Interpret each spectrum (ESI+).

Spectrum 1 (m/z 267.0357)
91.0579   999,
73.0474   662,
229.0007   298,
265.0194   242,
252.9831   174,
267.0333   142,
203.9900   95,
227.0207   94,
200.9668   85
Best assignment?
Likely iron adduct ion: FeC8H19O4S+. This scan alone may not settle the call. Estimated probability 0.79. RT 0.5 min.

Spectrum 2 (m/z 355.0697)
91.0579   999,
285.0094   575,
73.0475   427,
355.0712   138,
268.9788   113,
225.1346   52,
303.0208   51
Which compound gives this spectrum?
Likely siloxane background ion. Estimated probability 0.95. RT 0.5 min.

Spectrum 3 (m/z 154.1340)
57.0454   999 "C2H5N2+ loss of C6H11N",
154.1339   596 "C8H16N3+ precursor",
98.0717   450 "C4H8N3+ loss of C4H8",
57.0706   161 "C4H9+ loss of C4H7N3",
113.1076   130 "C6H13N2+ loss of C2H3N",
70.0658   123 "C4H8N+ loss of C4H8N2",
96.0810   36,
71.0608   34
Which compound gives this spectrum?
Likely formula C8H15N3 ([M+H]+, ion C8H16N3+). Estimated probability 0.90. RT 0.5 min.

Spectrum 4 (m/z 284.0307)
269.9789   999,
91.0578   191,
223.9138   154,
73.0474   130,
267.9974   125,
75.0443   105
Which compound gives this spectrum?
Likely inorganic or metal-containing ion. This scan alone may not settle the call. Estimated probability 0.74. RT 0.5 min.

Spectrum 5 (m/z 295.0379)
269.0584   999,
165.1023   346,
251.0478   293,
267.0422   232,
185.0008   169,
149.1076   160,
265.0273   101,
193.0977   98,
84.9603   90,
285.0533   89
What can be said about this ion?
Likely iron adduct ion: FeC11H15N2O4+. This scan alone may not settle the call. Estimated probability 0.76. RT 0.6 min.

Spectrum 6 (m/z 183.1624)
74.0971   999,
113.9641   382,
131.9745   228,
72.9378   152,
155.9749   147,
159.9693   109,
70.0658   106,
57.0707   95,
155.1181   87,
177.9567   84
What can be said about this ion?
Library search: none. No formula scored well. RT 0.6 min.

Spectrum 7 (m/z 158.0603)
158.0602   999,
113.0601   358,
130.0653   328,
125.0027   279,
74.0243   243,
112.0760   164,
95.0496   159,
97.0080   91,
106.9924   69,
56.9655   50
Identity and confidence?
Best ion formula, uncertain: C10H8NO+. RT 0.7 min.

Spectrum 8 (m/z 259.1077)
146.0601   999 "C9H8NO+",
70.0658   551 "C4H8N+",
231.1128   406 "C13H15N2O2+ loss of CO",
241.0970   395 "C14H13N2O2+ loss of H2O",
259.1077   365 "C14H15N2O3+ precursor",
213.1022   196 "C13H13N2O+ loss of CH2O2",
86.0605   189 "C4H8NO+",
162.0549   150 "C9H8NO2+ loss of C5H7NO",
134.0601   127 "C8H8NO+",
125.0711   121 "C6H9N2O+"
Identity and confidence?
Likely formula C14H14N2O3 ([M+H]+, ion C14H15N2O3+). Estimated probability 0.81. RT 0.7 min.
Structure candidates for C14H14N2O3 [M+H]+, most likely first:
  O=C1NC(=Cc2ccc(O)cc2)C(=O)N2CCCC12 (in silico) (0.13)
  O=C1C(=Cc2ccccc2)NC(=O)C2(O)CCCN12 (0.03)
  not listed (0.84)

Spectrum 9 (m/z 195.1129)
195.1128   999 "C10H15N2O2+ precursor",
70.0658   647 "C4H8N+",
98.0605   212 "C5H8NO+ loss of C5H7NO"
Best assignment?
Tentatively O=C1C2CCCN2C(=O)C2CCCN12 or a related isomer (C10H14N2O2, [M+H]+). Estimated probability 0.68. RT 0.7 min.
Structure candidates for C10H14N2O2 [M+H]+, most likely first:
  O=C1C2CCCN2C(=O)C2CCCN12 (0.68)
  not listed (0.32)

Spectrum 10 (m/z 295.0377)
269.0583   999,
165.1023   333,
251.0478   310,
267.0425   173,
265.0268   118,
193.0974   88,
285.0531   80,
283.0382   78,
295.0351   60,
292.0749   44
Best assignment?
Likely iron adduct ion: FeC11H15N2O4+. This scan alone may not settle the call. Estimated probability 0.73. RT 0.7 min.

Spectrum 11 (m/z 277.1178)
70.0658   999 "C4H8N+",
136.0758   438 "C8H10NO+",
107.0496   275 "C7H7O+",
231.1132   236 "C13H15N2O2+ loss of CH2O2",
68.0502   230 "C4H6N+",
125.0714   201 "C6H9N2O+",
86.0604   66 "C4H8NO+",
203.1179   58 "C12H15N2O+ loss of C2H2O3",
259.1084   56 "C14H15N2O3+ loss of H2O",
152.0700   50 "C8H10NO2+"
Which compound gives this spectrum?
Likely formula C14H16N2O4 ([M+H]+, ion C14H17N2O4+). Estimated probability 0.85. RT 0.7 min.

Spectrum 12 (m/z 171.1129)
72.0814   999 "C4H10N+ loss of C4H5NO2",
98.0969   364 "C6H12N+ loss of C2H3NO2",
171.1131   298 "C8H15N2O2+ precursor",
126.0916   204 "C7H12NO+ loss of CH3NO",
72.0451   194 "C3H6NO+ loss of C5H9NO",
143.1180   186 "C7H15N2O+ loss of CO",
89.0715   169 "C3H9N2O+ loss of C5H6O",
100.0762   136 "C5H10NO+ loss of C3H5NO",
55.0550   57 "C4H7+",
83.0861   39
What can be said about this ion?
Likely formula C8H14N2O2 ([M+H]+, ion C8H15N2O2+). Estimated probability 0.89. RT 0.7 min.
Structure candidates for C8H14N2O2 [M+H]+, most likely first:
  2-methyl-5-propan-2-yl-2,5-dihydropyrazine-3,6-diol, CC1N=C(O)C(C(C)C)N=C1O (0.42)
  3-methyl-6-propylpiperazine-2,5-dione, CCCC1NC(=O)C(C)NC1=O (0.07)
  2-(2-hydroxyethyl)-4-propyl-1,4-dihydroimidazol-5-one, CCCC1N=C(CCO)NC1=O (0.03)
  not listed (0.48)

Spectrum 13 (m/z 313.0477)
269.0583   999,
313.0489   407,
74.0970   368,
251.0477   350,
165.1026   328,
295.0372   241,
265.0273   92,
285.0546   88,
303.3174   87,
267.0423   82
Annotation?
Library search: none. No formula scored well. Losses from the precursor: H2O to 295.0372, CO2 to 269.0583. Low-mass fragments fit 74.0970 C4H12N+. RT 0.7 min.

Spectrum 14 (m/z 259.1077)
146.0600   999 "C9H8NO+",
70.0658   642 "C4H8N+",
231.1128   468 "C13H15N2O2+ loss of CO",
259.1075   391 "C14H15N2O3+ precursor",
241.0971   349 "C14H13N2O2+ loss of H2O",
162.0550   184 "C9H8NO2+ loss of C5H7NO",
213.1023   182 "C13H13N2O+ loss of CH2O2",
86.0605   173 "C4H8NO+",
134.0602   159 "C8H8NO+",
125.0712   130 "C6H9N2O+"
Identity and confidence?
Likely formula C14H14N2O3 ([M+H]+, ion C14H15N2O3+). Estimated probability 0.81. RT 0.8 min.
Structure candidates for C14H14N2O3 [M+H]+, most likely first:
  O=C1NC(=Cc2ccc(O)cc2)C(=O)N2CCCC12 (in silico) (0.13)
  O=C1C(=Cc2ccccc2)NC(=O)C2(O)CCCN12 (0.03)
  not listed (0.84)

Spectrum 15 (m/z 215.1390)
187.1235   999,
169.1336   872 "C9H17N2O+ loss of CH2O2",
141.0660   775 "C6H9N2O2+ loss of C4H10O",
86.0970   655 "C5H12N+",
141.1023   645 "C7H13N2O+ loss of C3H6O2",
85.0402   395 "C3H5N2O+",
197.1285   386 "C10H17N2O2+ loss of H2O",
113.0713   333 "C5H9N2O+",
101.0714   253 "C4H9N2O+",
215.1385   244 "C10H19N2O3+ precursor"
Which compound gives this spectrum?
Likely formula C10H18N2O3 ([M+H]+, ion C10H19N2O3+). Estimated probability 0.97. RT 0.8 min.
Structure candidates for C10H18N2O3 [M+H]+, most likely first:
  CC(C)CC1NC(=O)C(C(C)O)NC1=O (0.16)
  3-butan-2-yl-6-(1-hydroxyethyl)piperazine-2,5-dione, CCC(C)C1NC(=O)C(C(C)O)NC1=O (in silico) (0.10)
  not listed (0.74)

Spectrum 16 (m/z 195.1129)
195.1129   999 "C10H15N2O2+ precursor",
70.0658   674 "C4H8N+",
98.0605   220 "C5H8NO+ loss of C5H7NO"
Identity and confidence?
Tentatively O=C1C2CCCN2C(=O)C2CCCN12 or a related isomer (C10H14N2O2, [M+H]+). Estimated probability 0.65. RT 0.8 min.
Structure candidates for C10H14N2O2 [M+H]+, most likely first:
  O=C1C2CCCN2C(=O)C2CCCN12 (0.65)
  not listed (0.35)

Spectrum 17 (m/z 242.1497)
197.1284   999 "C10H17N2O2+ loss of CH3NO",
86.0970   999 "C5H12N+",
84.0449   523 "C4H6NO+",
129.0660   444 "C5H9N2O2+",
225.1233   430 "C11H17N2O3+ loss of NH3",
69.0705   106 "C5H9+",
169.1335   65 "C9H17N2O+ loss of C2H3NO2",
224.0820   49,
72.0814   36,
140.1432   36
What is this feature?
Tentatively CC(C)CC1NC(=O)C(CCC(N)=O)NC1=O or a related isomer (C11H19N3O3, [M+H]+). Likely class: Carboxylic acids and derivatives. Estimated probability 0.63. RT 0.8 min.
Structure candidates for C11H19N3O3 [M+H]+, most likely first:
  CC(C)CC1NC(=O)C(CCC(N)=O)NC1=O (0.63)
  3-(5-butan-2-yl-3,6-dioxopiperazin-2-yl)propanamide, CCC(C)C1NC(=O)C(CCC(N)=O)NC1=O (in silico) (0.03)
  not listed (0.34)

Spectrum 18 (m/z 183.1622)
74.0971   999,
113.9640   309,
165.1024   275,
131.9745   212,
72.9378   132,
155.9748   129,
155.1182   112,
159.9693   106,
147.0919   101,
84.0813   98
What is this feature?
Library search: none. No formula scored well. Low-mass fragments fit 84.0813 C5H10N+. RT 0.8 min.

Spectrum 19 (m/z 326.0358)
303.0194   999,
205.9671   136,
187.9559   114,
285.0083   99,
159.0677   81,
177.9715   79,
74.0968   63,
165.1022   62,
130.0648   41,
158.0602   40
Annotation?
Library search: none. No formula scored well. Low-mass fragments fit 74.0968 C4H12N+. RT 0.8 min.

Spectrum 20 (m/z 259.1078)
146.0601   999 "C9H8NO+",
70.0658   854 "C4H8N+",
231.1128   732 "C13H15N2O2+ loss of CO",
259.1076   548 "C14H15N2O3+ precursor",
125.0711   533 "C6H9N2O+",
241.0970   378 "C14H13N2O2+ loss of H2O",
107.0495   257 "C7H7O+",
162.0549   247 "C9H8NO2+ loss of C5H7NO",
134.0602   204 "C8H8NO+",
213.1021   201 "C13H13N2O+ loss of CH2O2"
Identity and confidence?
Likely formula C14H14N2O3 ([M+H]+, ion C14H15N2O3+). Estimated probability 0.81. RT 0.9 min.
Structure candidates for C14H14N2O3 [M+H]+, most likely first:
  O=C1NC(=Cc2ccc(O)cc2)C(=O)N2CCCC12 (in silico) (0.13)
  O=C1C(=Cc2ccccc2)NC(=O)C2(O)CCCN12 (0.03)
  not listed (0.84)

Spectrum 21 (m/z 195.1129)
195.1128   999 "C10H15N2O2+ precursor",
70.0658   675 "C4H8N+",
98.0605   213 "C5H8NO+ loss of C5H7NO",
167.1179   46 "C9H15N2O+ loss of CO"
Which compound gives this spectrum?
[M+H]+ of C10H14N2O2; probably O=C1C2CCCN2C(=O)C2CCCN12 or a near isomer. Estimated probability 0.75. RT 0.9 min.
Structure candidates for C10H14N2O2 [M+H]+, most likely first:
  O=C1C2CCCN2C(=O)C2CCCN12 (0.75)
  not listed (0.25)

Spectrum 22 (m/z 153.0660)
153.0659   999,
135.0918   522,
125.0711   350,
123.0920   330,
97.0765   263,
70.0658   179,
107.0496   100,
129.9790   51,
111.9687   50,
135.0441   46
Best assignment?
Ion formula C7H9N2O2+; adduct and structure open. RT 0.9 min.

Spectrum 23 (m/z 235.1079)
120.0810   999 "C8H10N+",
108.0560   389,
207.1111   258,
60.0451   210 "C2H6NO+",
162.0914   170 "C10H12NO+ loss of C2H3NO2",
171.0918   104 "C11H11N2+ loss of CH2O2 + H2O",
87.0558   103 "C3H7N2O+",
144.0811   63 "C10H10N+ loss of C2H5NO3",
91.0547   45 "C7H7+",
160.0760   42 "C10H10NO+ loss of C2H5NO2"
What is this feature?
Tentatively CYCLO(-PHE-SER), O=C1NC(Cc2ccccc2)C(=O)NC1CO or a related isomer (C12H14N2O3, [M+H]+). Likely class: Carboxylic acids and derivatives. Estimated probability 0.53. RT 1.0 min.
Structure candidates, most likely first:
  CYCLO(-PHE-SER), O=C1NC(Cc2ccccc2)C(=O)NC1CO as [M+H]+ (0.53)
  Ser-phe, NC(CO)C(=O)NC(Cc1ccccc1)C(=O)O as [M+H-H2O]+ (0.10)
  not listed (0.37)

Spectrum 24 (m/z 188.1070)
188.1070   999 "C12H14NO+ precursor",
146.0601   161 "C9H8NO+ loss of C3H6",
156.0114   106,
108.0447   103 "C6H6NO+ loss of C6H8",
186.0915   75,
93.0577   56 "C6H7N+•",
118.0654   45 "C8H8N+ loss of C4H6O",
145.0651   31 "C10H9O+ loss of C2H5N",
92.0499   31 "C6H6N+ loss of C6H8O",
144.0811   29 "C10H10N+ loss of C2H4O"
Best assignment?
Best ion formula, uncertain: C12H14NO+. Estimated probability 0.83. RT 1.0 min.

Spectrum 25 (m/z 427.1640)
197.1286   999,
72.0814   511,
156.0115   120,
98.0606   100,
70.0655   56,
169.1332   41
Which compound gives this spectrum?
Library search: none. No formula scored well. Low-mass fragments fit 98.0606 C5H8NO+, 70.0655 C4H8N+. RT 1.0 min.

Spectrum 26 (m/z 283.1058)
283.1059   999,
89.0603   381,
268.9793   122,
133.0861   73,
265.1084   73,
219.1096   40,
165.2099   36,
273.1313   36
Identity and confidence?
Tentatively cyclo(tyrosyl-prolyl), O=C1NC(Cc2ccc(O)cc2)C(=O)N2CCCC12 or a related isomer (C14H16N2O3, [M+Na]+). Estimated probability 0.68. RT 1.1 min.
Structure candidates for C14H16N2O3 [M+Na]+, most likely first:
  cyclo(tyrosyl-prolyl), O=C1NC(Cc2ccc(O)cc2)C(=O)N2CCCC12 (0.68)
  not listed (0.32)

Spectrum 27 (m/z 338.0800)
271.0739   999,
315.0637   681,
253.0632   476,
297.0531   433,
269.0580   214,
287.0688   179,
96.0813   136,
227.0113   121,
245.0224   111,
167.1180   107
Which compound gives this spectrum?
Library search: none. No formula scored well. Low-mass fragments fit 96.0813 C6H10N+. RT 1.1 min.

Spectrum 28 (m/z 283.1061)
120.0811   999 "C8H10N+",
283.1061   335 "C14H16N2NaO3+ precursor",
136.0762   322 "C8H10NO+",
268.9786   176,
265.1081   109,
221.0658   96,
221.0433   93,
89.0601   82,
238.0975   77,
133.0867   54
Which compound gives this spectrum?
[M+Na]+ of C14H16N2O3; probably cyclo(tyrosyl-prolyl), O=C1NC(Cc2ccc(O)cc2)C(=O)N2CCCC12 or a near isomer. This ion alone may not settle the call. Estimated probability 0.71. RT 1.1 min.

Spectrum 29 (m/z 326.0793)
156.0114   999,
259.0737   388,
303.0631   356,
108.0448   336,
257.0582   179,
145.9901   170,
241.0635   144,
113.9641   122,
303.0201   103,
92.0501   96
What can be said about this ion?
Likely iron adduct ion: FeC12H20N3O4+. This scan alone may not settle the call. Estimated probability 0.76. RT 1.2 min.

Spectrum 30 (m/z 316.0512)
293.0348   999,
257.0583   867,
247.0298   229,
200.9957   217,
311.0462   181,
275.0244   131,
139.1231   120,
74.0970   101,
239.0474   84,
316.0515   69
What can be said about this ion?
Likely iron adduct ion: FeC14H16N2O3+. Estimated probability 0.58. RT 1.2 min.

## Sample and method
Organism: Bacillus subtilis
This injection: treatment: asulam
Study: ChemProp2-Xenobiotic Metabolism
